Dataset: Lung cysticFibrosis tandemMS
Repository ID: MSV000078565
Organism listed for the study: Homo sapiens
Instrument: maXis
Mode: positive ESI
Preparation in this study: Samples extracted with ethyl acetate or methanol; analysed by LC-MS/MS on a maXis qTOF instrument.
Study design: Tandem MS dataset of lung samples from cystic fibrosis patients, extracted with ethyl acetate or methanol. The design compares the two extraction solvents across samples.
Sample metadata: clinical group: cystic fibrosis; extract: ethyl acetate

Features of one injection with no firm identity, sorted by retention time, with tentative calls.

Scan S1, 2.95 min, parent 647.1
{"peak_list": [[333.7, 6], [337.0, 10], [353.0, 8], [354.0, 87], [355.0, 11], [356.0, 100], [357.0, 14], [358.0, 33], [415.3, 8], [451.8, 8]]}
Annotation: Likely inorganic or metal-containing ion.

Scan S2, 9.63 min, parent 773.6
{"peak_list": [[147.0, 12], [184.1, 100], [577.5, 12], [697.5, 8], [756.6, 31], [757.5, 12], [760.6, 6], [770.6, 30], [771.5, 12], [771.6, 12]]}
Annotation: Best ion formula, uncertain: C43H86N2O7P+.

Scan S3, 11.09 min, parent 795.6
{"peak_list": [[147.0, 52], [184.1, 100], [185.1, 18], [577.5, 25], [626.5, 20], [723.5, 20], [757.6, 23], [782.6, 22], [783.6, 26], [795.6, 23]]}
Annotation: A weak lead: SM 40:5;O3, C45H83N2O7P, [M+H]+.

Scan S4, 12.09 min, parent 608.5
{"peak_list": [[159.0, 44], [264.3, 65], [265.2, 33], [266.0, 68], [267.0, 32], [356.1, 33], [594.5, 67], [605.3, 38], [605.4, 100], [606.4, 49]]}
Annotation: Best ion formula, uncertain: C35H71NNaO5+. Another ion of the same compound would help confirm this.

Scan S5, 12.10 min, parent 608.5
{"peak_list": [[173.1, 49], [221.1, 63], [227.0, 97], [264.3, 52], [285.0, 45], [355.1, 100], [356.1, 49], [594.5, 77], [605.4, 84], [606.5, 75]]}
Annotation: Best ion formula, uncertain: C35H71NNaO5+. Another ion of the same compound would help confirm this.
